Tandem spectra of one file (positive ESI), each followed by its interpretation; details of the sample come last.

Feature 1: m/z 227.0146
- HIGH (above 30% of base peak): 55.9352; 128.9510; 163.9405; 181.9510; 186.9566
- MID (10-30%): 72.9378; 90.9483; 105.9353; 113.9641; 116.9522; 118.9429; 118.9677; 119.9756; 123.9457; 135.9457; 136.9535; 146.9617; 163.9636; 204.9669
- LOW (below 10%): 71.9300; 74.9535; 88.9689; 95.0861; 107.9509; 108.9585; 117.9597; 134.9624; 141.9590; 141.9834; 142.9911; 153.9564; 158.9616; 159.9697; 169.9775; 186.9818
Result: Reads as inorganic or metal-containing ion. Estimated probability 0.80. Eluted at 6.1 min.

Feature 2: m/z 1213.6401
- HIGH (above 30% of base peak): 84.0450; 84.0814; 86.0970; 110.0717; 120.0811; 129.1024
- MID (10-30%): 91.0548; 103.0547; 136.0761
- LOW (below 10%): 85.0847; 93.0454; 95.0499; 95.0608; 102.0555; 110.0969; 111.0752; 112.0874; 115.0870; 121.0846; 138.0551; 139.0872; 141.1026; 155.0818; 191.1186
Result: Low-mass fragments fit 141.1026 C7H13N2O+, 139.0872 C7H11N2O+, 136.0761 C8H10NO+, 120.0811 C8H10N+, 115.0870 C5H11N2O+, 112.0874 C5H10N3+, 110.0717 C5H8N3+, 103.0547 C8H7+, 102.0555 C4H8NO2+, 95.0608 C5H7N2+, 93.0454 C5H5N2+, 91.0548 C7H7+, 86.0970 C5H12N+, 84.0814 C5H10N+, 84.0450 C4H6NO+. Often a marker: 136.0761 (tyrosine immonium), 120.0811 (phenylalanine immonium), 110.0717 (histidine immonium); isomers are possible. No confident formula. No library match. Eluted at 6.0 min.

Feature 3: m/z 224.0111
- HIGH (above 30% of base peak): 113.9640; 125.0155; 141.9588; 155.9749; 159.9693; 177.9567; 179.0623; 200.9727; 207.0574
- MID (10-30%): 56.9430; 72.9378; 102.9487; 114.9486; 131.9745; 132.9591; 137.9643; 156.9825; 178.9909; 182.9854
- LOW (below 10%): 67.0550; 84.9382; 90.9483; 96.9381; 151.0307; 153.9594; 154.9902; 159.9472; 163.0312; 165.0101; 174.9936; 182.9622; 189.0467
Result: Reads as inorganic or metal-containing ion. Estimated probability 0.80. Eluted at 6.0 min.

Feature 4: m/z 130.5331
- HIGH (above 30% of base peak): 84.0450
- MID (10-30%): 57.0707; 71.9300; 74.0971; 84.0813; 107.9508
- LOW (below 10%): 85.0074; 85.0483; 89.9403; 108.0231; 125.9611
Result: Reads as inorganic or metal-containing ion. This scan alone may not settle the call. Estimated probability 0.78. Eluted at 6.0 min.

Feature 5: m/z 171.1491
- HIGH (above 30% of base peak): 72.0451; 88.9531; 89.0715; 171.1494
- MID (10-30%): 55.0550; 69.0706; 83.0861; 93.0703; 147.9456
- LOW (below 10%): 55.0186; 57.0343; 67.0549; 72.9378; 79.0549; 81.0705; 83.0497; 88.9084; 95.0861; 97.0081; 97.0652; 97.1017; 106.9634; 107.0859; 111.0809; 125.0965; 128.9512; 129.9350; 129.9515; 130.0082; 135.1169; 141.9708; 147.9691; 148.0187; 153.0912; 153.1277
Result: Ion C9H19N2O+, likely [M+H]+ of C9H18N2O; structure open. Estimated probability 0.87. Eluted at 7.5 min.
Fragment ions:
  55.0186 C3H3O+
  55.0550 C4H7+
  57.0343 C3H5O+
  67.0549 C5H7+
  69.0706 C5H9+
  72.0451 C3H6NO+
  79.0549 C6H7+
  81.0705 C6H9+
  83.0497 C5H7O+
  83.0861 C6H11+
  89.0715 C3H9N2O+
  93.0703 C7H9+
  95.0861 C7H11+
  97.0652 C6H9O+
  97.1017 C7H13+
  107.0859 C8H11+
  111.0809 C7H11O+
  125.0965 C8H13O+
  171.1494 C9H19N2O+ (precursor)
Candidates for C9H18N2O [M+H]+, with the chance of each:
  3-Cyclohexyl-1,1-dimethylurea, CN(C)C(=O)NC1CCCCC1, p=0.24
  not listed, p=0.76

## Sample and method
Source: Mus musculus
MS platform: Q Exactive Plus
Latitude and longitude as deposited: 35.19 N, 97.44 W
Method: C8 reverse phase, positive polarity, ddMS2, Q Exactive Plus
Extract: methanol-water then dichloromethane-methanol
Treatment: uninfected control
Material: lung tissue
Health: healthy
Study: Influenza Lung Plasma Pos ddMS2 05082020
